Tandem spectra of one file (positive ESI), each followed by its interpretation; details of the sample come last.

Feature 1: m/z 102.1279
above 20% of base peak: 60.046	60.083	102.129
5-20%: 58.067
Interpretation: Best ion formula, uncertain: C6H16N+. RT = 1.2 min

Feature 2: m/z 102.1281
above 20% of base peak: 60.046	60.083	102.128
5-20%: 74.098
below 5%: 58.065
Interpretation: Best ion formula, uncertain: C6H16N+. RT = 3.2 min

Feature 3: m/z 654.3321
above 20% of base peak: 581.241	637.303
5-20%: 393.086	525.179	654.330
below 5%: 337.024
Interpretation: [M+NH4]+ of C33H50O8P2; best candidate, uncertain: CC(C)(C)c1ccc(OP2(=O)OCC3(CO2)COP(=O)(Oc2ccc(C(C)(C)C)cc2C(C)(C)C)OC3)c(C(C)(C)C)c1. Confidence 0.63. RT = 2.6 min.
Structure candidates for C33H50O8P2 [M+NH4]+, most likely first: 0.63 CC(C)(C)c1ccc(OP2(=O)OCC3(CO2)COP(=O)(Oc2ccc(C(C)(C)C)cc2C(C)(C)C)OC3)c(C(C)(C)C)c1; 0.37 not listed
Peaks: 393.086 C15H23O8P2+; 525.179 C25H35O8P2+; 581.241 C29H43O8P2+; 637.303 C33H51O8P2+; 654.330 precursor

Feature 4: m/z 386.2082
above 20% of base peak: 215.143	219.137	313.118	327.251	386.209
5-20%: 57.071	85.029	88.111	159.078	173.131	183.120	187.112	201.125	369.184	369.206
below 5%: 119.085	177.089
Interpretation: Losses from the precursor: NH3 to 369.184. By mass alone: 88.111 C5H14N+, 85.029 C4H5O2+, 57.071 C4H9+. Tentative formulas, best first: C21H28N3O4+ (84% of fragment height). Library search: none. RT = 1.2 min

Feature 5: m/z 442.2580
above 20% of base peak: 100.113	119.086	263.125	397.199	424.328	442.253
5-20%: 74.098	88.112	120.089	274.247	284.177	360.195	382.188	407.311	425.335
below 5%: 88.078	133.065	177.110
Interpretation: Losses from the precursor: C2H7N to 397.199. By mass alone: 119.086 C9H11+, 100.113 C6H14N+, 88.112 C5H14N+, 74.098 C4H12N+. No confident formula. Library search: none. RT = 1.1 min

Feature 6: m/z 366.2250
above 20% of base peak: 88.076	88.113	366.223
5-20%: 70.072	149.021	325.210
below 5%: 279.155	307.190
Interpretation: By mass alone: 88.113 C5H14N+, 88.076 C4H10NO+. No confident formula. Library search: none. RT = 2.1 min

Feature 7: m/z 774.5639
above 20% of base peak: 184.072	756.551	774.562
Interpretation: Likely the lipid PC 34:2;O (C42H80NO9P, [M+H]+). Confidence 0.75. RT = 4.6 min.
Peaks: 184.072 C5H15NO4P+; 756.551 C42H79NO8P+; 774.562 precursor

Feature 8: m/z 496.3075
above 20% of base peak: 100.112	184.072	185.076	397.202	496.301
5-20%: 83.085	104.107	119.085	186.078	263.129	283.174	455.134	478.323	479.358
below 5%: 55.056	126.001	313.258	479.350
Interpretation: By mass alone: 104.107 C5H14NO+, 100.112 C6H14N+, 83.085 C6H11+. No confident formula. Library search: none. RT = 1.2 min

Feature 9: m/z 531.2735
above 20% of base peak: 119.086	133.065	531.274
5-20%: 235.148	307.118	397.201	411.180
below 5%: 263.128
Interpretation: Best ion formula, uncertain: C33H39O6+. This ion alone may not settle the call. Confidence 0.77. RT = 2.2 min.
Peaks: 119.086 C9H11+; 133.065 C9H9O+; 235.148 C18H19+; 263.128 C15H19O4+; 307.118 C16H19O6+; 397.201 C24H29O5+; 411.180 C24H27O6+; 531.274 precursor

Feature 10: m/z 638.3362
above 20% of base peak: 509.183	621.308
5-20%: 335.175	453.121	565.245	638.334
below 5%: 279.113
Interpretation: Best ion formula, uncertain: C33H54NO7P2+. Confidence 0.59. RT = 4.6 min.
Structure candidates for C33H50O7P2 [M+NH4]+, most likely first: 0.39 CC(C)(C)c1ccc(OP2OCC3(CO2)COP(=O)(Oc2ccc(C(C)(C)C)cc2C(C)(C)C)OC3)c(C(C)(C)C)c1; 0.61 not listed
Peaks: 453.121 C21H27O7P2+; 509.183 C25H35O7P2+; 565.245 C29H43O7P2+; 621.308 C33H51O7P2+; 638.334 precursor

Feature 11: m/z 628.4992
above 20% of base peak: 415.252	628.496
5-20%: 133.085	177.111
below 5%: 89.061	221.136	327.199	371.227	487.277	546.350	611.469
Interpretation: Likely formula C32H66O10 ([M+NH4]+, ion C32H70NO10+). Likely class: Organooxygen compounds. Confidence 0.85. RT = 2.3 min.
Structure candidates for C32H66O10 [M+NH4]+, most likely first: 0.44 CCCCCCCCCCCCCCOCCOCCOCCOCCOCCOCCOCCOCCOCCO; 0.03 CCCCCCCCCCCCC(C)OCCOCCOCCOCCOCCOCCOCCOCCOCCO (in silico); 0.53 not listed
Peaks: 89.061 C4H9O2+; 133.085 C6H13O3+; 177.111 C8H17O4+; 221.136 C10H21O5+; 327.199 C14H31O8+; 371.227 C16H35O9+; 415.252 C18H39O10+; 611.469 C32H67O10+; 628.496 precursor

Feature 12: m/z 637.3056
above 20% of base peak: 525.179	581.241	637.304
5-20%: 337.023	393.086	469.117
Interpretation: Best ion formula, uncertain: C33H51O8P2+. This ion alone may not settle the call. Confidence 0.72. RT = 2.7 min.
Peaks: 393.086 C15H23O8P2+; 469.117 C21H27O8P2+; 525.179 C25H35O8P2+; 581.241 C29H43O8P2+; 637.304 precursor

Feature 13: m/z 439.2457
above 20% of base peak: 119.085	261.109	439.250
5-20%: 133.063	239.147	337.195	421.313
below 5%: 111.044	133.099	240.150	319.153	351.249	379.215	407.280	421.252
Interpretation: By mass alone: 119.085 C9H11+. Tentative formulas, best first: C25H36NaO5+ (69% of fragment height). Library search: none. RT = 1.1 min

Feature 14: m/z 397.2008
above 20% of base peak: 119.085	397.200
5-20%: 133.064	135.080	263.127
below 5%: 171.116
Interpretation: The ion is C24H29O5+. Confidence 0.94. RT = 3.0 min.
Structure candidates for C24H30O6 [M+H-H2O]+, most likely first: 0.21 Dimethyldibenzylidene sorbitol, Cc1ccc(C2OC3COC(c4ccc(C)c(C)c4)OC3C(C(O)CO)O2)cc1C; 0.04 Cc1ccc(C)c(C2OC3COC(c4cc(C)ccc4C)OC3C(C(O)CO)O2)c1; 0.75 not listed
Peaks: 119.085 C9H11+; 133.064 C9H9O+; 135.080 C9H11O+; 171.116 C13H15+; 263.127 C15H19O4+; 397.200 precursor

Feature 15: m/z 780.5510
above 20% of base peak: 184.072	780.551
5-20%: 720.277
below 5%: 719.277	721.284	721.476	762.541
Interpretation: Likely the lipid PC 36:5 (C44H78NO8P, [M+H]+). Confidence 0.80. RT = 4.6 min.
Peaks: 184.072 C5H15NO4P+; 721.476 C41H70O8P+; 762.541 C44H77NO7P+; 780.551 precursor

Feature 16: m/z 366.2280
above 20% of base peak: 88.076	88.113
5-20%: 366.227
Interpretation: Tentative formulas, best first: C20H32NO5+ (83% of fragment height). If C20H32NO5+: main product ions: 88.113 C5H14N+, 88.076 C4H10NO+. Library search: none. RT = 3.7 min

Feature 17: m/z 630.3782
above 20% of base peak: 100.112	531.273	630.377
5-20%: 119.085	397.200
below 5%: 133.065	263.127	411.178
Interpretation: By mass alone: 100.112 C6H14N+. Tentative formulas, best first: C39H52NO6+ (97% of fragment height); C32H57NO9P+ (97% of fragment height). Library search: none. RT = 3.1 min

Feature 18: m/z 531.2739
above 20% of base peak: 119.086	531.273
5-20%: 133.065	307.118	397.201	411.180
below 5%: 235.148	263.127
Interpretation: By mass alone: 119.086 C9H11+. Tentative formulas, best first: C33H39O6+ (97% of fragment height). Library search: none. RT = 2.7 min

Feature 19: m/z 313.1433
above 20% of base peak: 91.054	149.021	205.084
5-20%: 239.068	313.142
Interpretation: The ion is C19H21O4+. Likely class: Benzene and substituted derivatives. Confidence 1.00. RT = 3.4 min.
Peaks: 91.054 C7H7+; 205.084 C12H13O3+; 239.068 C15H11O3+; 313.142 precursor

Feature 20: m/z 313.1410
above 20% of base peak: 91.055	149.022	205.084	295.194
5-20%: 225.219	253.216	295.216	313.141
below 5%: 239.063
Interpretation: Benzyl butyl phthalate, CCCCOC(=O)c1ccccc1C(=O)OCc1ccccc1 or a close isomer (C19H20O4, [M+H]+). Likely class: Benzene and substituted derivatives. Confidence 0.92. RT = 2.2 min.
Structure candidates for C19H20O4 [M+H]+, most likely first: 0.92 Benzyl butyl phthalate, CCCCOC(=O)c1ccccc1C(=O)OCc1ccccc1; 0.08 not listed
Peaks: 91.055 C7H7+; 149.022 C8H5O3+; 205.084 C12H13O3+; 313.141 precursor

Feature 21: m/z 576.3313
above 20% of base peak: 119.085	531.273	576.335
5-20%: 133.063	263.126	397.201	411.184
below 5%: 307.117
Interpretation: Losses from the precursor: C2H7N to 531.273. By mass alone: 119.085 C9H11+. No confident formula. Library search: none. RT = 3.1 min

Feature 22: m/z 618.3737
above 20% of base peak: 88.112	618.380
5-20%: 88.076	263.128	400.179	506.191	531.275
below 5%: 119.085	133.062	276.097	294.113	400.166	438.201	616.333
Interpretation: By mass alone: 88.112 C5H14N+, 88.076 C4H10NO+. No confident formula. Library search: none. RT = 3.4 min

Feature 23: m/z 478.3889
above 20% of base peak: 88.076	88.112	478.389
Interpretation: Best ion formula, uncertain: C29H52NO4+. A better scan would help confirm this. Confidence 0.79. RT = 3.7 min.
Peaks: 88.076 C4H10NO+; 88.112 C5H14N+; 478.389 precursor

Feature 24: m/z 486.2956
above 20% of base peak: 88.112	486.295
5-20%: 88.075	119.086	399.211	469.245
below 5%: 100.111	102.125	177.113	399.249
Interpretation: By mass alone: 119.086 C9H11+, 100.111 C6H14N+, 88.112 C5H14N+, 88.075 C4H10NO+. No confident formula. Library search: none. RT = 1.0 min

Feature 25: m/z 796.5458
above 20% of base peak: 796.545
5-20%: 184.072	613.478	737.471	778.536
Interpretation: A weak lead: PC 34:2;O, C42H80NO9P, [M+Na]+. This ion alone may not settle the call. Confidence 0.66. RT = 4.6 min.
Peaks: 737.471 C39H71NaO9P+; 778.536 C42H78NNaO8P+; 796.545 precursor

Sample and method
Organism: Ovis aries
Run details: treatment: untreated control; material: plasma; dose: none
Dataset: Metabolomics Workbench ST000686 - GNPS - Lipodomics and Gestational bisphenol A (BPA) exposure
